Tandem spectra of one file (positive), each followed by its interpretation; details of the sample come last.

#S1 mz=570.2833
60.0809=140 C3H10N+
67.0542=69 C5H7+
79.0542=67 C6H7+
81.0698=51 C6H9+
86.0963=548 C5H12N+
91.0542=77 C7H7+
93.0698=42 C7H9+
98.9839=50 H4O4P+
104.1069=342 C5H14NO+
124.9997=255 C2H6O4P+
184.0731=1000 C5H15NO4P+
385.2729=215 C25H37O3+
570.2810=45 C28H45NO9P+ (precursor)
Annotation: A weak lead: LPS 22:6, C28H44NO9P, [M+H]+. A better scan would help confirm this. Eluted at 7.5 min.

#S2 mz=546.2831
60.0809=132 C3H10N+
86.0963=481 C5H12N+
104.1068=567 C5H14NO+
124.9996=245 C2H6O4P+
184.0730=1000 C5H15NO4P+
361.2733=60 C23H37O3+
Annotation: A weak lead: LPS 20:4, C26H44NO9P, [M+H]+. A better scan would help confirm this. Eluted at 7.6 min.

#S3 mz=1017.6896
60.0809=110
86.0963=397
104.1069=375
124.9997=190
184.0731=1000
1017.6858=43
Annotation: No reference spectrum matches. No confident formula. Small ions: 104.1069 C5H14NO+, 86.0963 C5H12N+, 60.0809 C3H10N+. Possible markers: 104.1069 (choline). Eluted at 7.6 min.

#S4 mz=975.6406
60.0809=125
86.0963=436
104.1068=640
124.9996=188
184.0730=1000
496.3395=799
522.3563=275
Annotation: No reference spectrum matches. No confident formula. Small ions: 104.1068 C5H14NO+, 86.0963 C5H12N+, 60.0809 C3H10N+. Possible markers: 104.1068 (choline). Eluted at 7.6 min.

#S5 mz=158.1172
55.0545=43 C4H7+
56.0497=394 C3H6N+
69.0699=114 C5H9+ (C3H7NO2 lost)
70.0652=72 C4H8N+ (C4H8O2 lost)
86.0963=345 C5H12N+ (C3H4O2 lost)
95.0855=281 C7H11+ (CH5NO2 lost)
102.0549=272 C4H8NO2+ (C4H8 lost)
102.0913=66 C5H12NO+ (C3H4O lost)
112.1120=1000 C7H14N+ (CH2O2 lost)
130.1223=70 C7H16NO+ (CO lost)
158.1167=210 C8H16NO2+ (precursor)
Annotation: C8H16NO2+; most likely C8H15NO2 as [M+H]+. No structure assigned. Eluted at 7.6 min.
Possible structures for C8H15NO2 [M+H]+ (probability): 2-(ethenylamino)-4-methylpentanoic acid, C=CNC(CC(C)C)C(=O)O, p=13%; 2-methyl-4-(2-methylpropyl)-1,3-oxazolidin-5-one, CC(C)CC1NC(C)OC1=O, p=4%; other, p=83%

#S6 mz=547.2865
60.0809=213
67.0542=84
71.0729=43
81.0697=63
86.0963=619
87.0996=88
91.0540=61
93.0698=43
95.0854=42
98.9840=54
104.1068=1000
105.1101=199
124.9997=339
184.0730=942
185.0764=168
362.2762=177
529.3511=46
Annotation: A weak lead: LPS 20:4, C26H44NO9P, [M+H]+. The selected precursor is its M+1 isotope peak. Eluted at 7.6 min.

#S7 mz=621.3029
55.0544=64 C4H7+
57.0336=59 C3H5O+
67.0542=203 C5H7+
69.0698=84 C5H9+
79.0541=176 C6H7+
81.0698=188 C6H9+
91.0541=221 C7H7+
93.0697=178 C7H9+
95.0854=134 C7H11+
98.9841=53 H4O4P+
105.0697=119 C8H9+
107.0854=78 C8H11+
119.0853=119 C9H11+
121.1010=53 C9H13+
129.0546=65 C6H9O3+
131.0854=66 C10H11+
133.1008=68 C10H13+
361.2731=1000 C23H37O3+
Annotation: A weak lead: LPI 20:4, C29H49O12P, [M+H]+. Eluted at 7.6 min.

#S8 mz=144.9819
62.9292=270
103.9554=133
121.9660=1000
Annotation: Reads as inorganic or metal-containing ion. Eluted at 7.6 min.

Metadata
Organism or sample type: Mus musculus
Instrument: Q Exactive
Study: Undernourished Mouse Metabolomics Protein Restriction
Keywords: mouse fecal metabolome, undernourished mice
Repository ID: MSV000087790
